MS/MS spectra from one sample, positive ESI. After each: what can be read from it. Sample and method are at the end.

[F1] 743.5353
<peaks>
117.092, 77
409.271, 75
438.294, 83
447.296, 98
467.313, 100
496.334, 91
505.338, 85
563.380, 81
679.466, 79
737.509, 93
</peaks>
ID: No confident formula. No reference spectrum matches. Retention 622 s.

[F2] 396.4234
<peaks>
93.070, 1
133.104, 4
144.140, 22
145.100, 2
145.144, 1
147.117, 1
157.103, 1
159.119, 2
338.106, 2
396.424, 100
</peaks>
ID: Likely formula C26H53NO ([M+H]+, ion C26H54NO+). Estimated probability 0.71. Retention 623 s.
Peaks:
- 93.070 C7H9+
- 144.140 C8H18NO+
- 396.424 C26H54NO+ precursor
Chance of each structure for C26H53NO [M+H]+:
- 16-methyl-N-octylheptadecanamide, CCCCCCCCNC(=O)CCCCCCCCCCCCCCC(C)C 0.09
- N-octadecyloctanamide, CCCCCCCCCCCCCCCCCCNC(=O)CCCCCCC 0.04
- something else 0.87

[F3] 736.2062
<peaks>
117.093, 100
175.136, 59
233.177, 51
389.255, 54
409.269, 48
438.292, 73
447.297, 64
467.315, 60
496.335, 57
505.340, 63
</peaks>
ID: By mass alone: 117.093 C6H13O2+. No confident formula. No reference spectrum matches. Retention 612 s.

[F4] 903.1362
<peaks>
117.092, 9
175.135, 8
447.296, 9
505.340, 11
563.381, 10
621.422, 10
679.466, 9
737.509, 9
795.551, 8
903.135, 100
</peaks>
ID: No confident formula. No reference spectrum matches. Retention 631 s.

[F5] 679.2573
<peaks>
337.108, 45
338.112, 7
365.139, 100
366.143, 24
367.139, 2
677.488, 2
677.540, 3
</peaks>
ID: Candidate ion formulas, none certain: C33H43O15+ (score 0.26, explains 87%). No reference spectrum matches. Retention 627 s.

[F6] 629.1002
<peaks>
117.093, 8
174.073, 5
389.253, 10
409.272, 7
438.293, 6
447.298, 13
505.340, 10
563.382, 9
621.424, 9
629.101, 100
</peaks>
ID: By mass alone: 117.093 C6H13O2+. No confident formula. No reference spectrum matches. Retention 643 s.

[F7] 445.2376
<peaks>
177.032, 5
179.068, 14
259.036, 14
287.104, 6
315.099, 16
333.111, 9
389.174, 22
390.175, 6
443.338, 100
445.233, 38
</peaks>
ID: Ion formula probably C20H39NaO7P+. A better scan would help confirm this. Retention 673 s.

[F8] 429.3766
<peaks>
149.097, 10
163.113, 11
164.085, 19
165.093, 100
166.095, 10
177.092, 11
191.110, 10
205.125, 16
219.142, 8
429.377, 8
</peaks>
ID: Likely formula C29H48O2 ([M+H]+, ion C29H49O2+). Likely class: Prenol lipids. Estimated probability 0.73. Retention 639 s.
Peaks:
- 149.097 C10H13O+
- 163.113 C11H15O+
- 165.093 C10H13O2+
- 177.092 C11H13O2+
- 429.377 C29H49O2+ precursor
Chance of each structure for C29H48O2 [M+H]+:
- C=C(C)CCCC(C)CCCC(C)CCCC1(C)CCc2c(C)c(O)c(C)c(C)c2O1 0.30
- C=C(C)C(CCC(C)CCCC(C)C)CCC1(C)CCc2c(C)c(O)c(C)c(C)c2O1 0.03
- something else 0.67

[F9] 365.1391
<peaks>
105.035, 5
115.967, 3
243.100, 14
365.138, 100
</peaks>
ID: Composition C20H22NaO5+; not identified further. A better scan would help confirm this. Estimated probability 0.91. Retention 657 s.
Peaks:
- 105.035 C7H5O+
- 365.138 C20H22NaO5+ precursor

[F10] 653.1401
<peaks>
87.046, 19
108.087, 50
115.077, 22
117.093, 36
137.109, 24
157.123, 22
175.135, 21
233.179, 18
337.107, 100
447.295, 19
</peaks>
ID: By mass alone: 137.109 C8H13N2+, 117.093 C6H13O2+. No confident formula. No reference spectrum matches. Retention 677 s.

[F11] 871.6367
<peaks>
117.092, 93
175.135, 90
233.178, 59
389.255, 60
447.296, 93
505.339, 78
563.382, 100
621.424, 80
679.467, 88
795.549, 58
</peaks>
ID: No confident formula. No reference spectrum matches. Retention 617 s.

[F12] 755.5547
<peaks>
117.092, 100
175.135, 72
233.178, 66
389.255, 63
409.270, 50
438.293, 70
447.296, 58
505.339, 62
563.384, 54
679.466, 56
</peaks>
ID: No confident formula. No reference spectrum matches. Retention 653 s.

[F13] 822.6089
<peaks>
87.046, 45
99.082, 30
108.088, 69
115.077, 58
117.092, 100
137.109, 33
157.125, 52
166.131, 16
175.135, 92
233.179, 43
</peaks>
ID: By mass alone: 137.109 C8H13N2+, 87.046 C4H7O2+. No confident formula. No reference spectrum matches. Retention 606 s.

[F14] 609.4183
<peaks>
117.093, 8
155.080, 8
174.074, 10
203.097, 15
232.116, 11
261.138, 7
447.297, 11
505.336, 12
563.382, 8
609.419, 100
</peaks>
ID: Neutral losses: C2H6O to 563.382. No confident formula. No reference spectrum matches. Retention 629 s.

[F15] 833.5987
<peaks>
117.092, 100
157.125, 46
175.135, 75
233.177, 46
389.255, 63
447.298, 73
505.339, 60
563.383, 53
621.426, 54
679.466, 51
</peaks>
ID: No confident formula. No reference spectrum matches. Retention 603 s.

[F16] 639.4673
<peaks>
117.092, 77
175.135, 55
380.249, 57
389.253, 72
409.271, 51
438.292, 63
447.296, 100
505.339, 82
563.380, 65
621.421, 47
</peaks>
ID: No confident formula. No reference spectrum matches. Retention 661 s.

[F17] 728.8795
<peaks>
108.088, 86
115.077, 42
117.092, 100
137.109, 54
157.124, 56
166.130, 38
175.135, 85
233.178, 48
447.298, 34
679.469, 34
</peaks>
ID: By mass alone: 157.124 C9H17O2+, 137.109 C8H13N2+. No confident formula. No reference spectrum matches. Retention 622 s.

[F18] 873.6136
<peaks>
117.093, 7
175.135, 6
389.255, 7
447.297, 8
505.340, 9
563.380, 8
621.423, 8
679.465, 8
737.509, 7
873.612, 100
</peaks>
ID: By mass alone: 117.093 C6H13O2+. No confident formula. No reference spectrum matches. Retention 617 s.

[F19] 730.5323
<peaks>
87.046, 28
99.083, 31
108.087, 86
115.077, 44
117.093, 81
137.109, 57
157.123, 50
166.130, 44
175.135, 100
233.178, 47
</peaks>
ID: By mass alone: 137.109 C8H13N2+, 117.093 C6H13O2+. No confident formula. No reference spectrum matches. Retention 611 s.

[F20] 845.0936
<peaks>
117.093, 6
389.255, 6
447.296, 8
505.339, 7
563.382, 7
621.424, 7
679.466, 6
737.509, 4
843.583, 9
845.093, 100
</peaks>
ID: By mass alone: 117.093 C6H13O2+. No confident formula. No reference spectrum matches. Retention 602 s.

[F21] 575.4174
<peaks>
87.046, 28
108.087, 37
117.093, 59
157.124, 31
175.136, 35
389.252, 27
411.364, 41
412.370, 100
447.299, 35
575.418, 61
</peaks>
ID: By mass alone: 157.124 C9H17O2+, 87.046 C4H7O2+. No confident formula. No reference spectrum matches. Retention 619 s.

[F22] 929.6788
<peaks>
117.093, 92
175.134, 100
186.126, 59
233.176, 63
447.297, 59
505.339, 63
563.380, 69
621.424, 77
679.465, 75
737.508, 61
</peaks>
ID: No confident formula. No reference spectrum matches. Retention 649 s.

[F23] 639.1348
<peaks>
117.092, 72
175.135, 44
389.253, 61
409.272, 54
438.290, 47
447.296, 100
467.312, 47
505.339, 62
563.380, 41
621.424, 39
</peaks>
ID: No confident formula. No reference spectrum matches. Retention 663 s.

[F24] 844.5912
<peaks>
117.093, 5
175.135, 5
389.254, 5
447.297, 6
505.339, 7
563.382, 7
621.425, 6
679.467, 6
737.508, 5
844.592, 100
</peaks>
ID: No confident formula. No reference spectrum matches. Retention 605 s.

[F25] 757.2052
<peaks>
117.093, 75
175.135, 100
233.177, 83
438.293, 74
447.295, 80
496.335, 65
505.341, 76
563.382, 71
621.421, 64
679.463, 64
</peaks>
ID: No confident formula. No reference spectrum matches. Retention 652 s.

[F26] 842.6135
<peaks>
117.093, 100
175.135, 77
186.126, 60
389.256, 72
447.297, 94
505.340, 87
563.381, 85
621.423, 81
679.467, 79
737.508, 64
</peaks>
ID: By mass alone: 117.093 C6H13O2+. No confident formula. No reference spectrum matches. Retention 603 s.

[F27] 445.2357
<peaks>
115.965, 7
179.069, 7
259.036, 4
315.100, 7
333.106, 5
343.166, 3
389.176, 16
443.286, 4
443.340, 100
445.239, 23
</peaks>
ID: Ion formula probably C20H39NaO7P+. Some main peaks are unassigned, so the spectrum may be mixed. Retention 640 s.

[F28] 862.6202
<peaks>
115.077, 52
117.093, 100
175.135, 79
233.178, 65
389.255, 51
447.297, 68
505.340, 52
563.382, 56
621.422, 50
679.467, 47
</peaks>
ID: No confident formula. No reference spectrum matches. Retention 616 s.

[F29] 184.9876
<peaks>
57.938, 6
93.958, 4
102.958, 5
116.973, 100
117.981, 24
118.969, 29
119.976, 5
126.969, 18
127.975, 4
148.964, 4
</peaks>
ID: Likely inorganic or metal-containing ion. Estimated probability 0.80. Retention 651 s.

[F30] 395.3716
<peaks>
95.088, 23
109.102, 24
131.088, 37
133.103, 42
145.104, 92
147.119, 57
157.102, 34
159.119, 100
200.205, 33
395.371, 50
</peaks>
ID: Composition C29H47+; not identified further. A better scan would help confirm this. Some main peaks are unassigned, so the spectrum may be mixed. Retention 618 s.

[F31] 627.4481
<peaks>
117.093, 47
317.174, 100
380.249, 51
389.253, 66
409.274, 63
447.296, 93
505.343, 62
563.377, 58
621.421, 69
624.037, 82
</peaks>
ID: By mass alone: 117.093 C6H13O2+. No confident formula. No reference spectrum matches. Retention 642 s.

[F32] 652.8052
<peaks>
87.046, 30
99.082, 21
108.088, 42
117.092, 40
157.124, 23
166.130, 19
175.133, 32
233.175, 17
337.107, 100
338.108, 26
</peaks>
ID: By mass alone: 99.082 C6H11O+, 87.046 C4H7O2+. No confident formula. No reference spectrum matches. Retention 676 s.

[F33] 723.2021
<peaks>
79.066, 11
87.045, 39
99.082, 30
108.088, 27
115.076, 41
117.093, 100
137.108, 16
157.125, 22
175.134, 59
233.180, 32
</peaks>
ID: By mass alone: 117.093 C6H13O2+, 99.082 C6H11O+, 87.045 C4H7O2+. No confident formula. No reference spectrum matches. Retention 616 s.

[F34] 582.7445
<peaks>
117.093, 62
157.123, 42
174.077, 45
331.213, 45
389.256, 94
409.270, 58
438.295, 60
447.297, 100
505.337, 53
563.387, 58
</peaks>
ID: By mass alone: 117.093 C6H13O2+. No confident formula. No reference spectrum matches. Retention 621 s.

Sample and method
Source: Homo sapiens
MS platform: maXis
Preparation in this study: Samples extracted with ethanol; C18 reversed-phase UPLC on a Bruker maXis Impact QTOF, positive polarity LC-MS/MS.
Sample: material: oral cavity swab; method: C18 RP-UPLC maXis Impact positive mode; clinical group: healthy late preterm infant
